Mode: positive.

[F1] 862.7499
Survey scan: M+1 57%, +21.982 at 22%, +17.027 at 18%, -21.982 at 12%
67.0550;449 <C5H7+>, 69.0707;401 <C5H9+>, 81.0705;778 <C6H9+>, 83.0862;502 <C6H11+>, 95.0861;999 <C7H11+>, 109.1016;683 <C8H13+>, 121.1015;451, 135.1171;550, 549.4885;631 <C35H65O4+>, 589.4830;520 <C37H65O5+>
Assignment: Ion formula probably C53H100NO7+. Retention 16.9 min. Energy setting: 27.5.

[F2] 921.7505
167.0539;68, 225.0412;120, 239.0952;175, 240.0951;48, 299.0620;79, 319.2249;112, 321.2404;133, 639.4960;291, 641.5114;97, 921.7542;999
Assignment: Ion formula probably C57H102NaO7+. A better scan would help confirm this. The spectrum may be mixed. Retention 16.9 min. Energy setting: 27.5.

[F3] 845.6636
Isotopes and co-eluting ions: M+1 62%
81.0705;84 <C6H9+>, 95.0861;89 <C7H11+>, 109.1017;63 <C8H13+>, 121.1015;67, 545.4570;96, 567.4393;116 <C35H60NaO4+>, 569.4559;80 <C35H62NaO4+>, 591.4388;101 <C37H60NaO4+>, 619.4700;59 <C39H64NaO4+>, 845.6617;999 <C53H90NaO6+ precursor>
Assignment: Ion formula probably C53H90NaO6+. Retention 16.9 min. Energy setting: 27.5.

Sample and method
Organism or sample type: Homo sapiens
MS platform: Thermo Q Exactive Orbitrap
Preparation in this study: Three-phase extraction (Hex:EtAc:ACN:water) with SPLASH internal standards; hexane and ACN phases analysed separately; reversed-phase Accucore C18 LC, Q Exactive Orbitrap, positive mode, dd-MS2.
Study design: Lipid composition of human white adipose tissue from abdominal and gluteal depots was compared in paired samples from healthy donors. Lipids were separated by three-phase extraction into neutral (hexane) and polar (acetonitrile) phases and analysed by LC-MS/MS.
Extract: hexane phase (neutral lipids)
Clinical group: healthy
Material: adipose tissue
This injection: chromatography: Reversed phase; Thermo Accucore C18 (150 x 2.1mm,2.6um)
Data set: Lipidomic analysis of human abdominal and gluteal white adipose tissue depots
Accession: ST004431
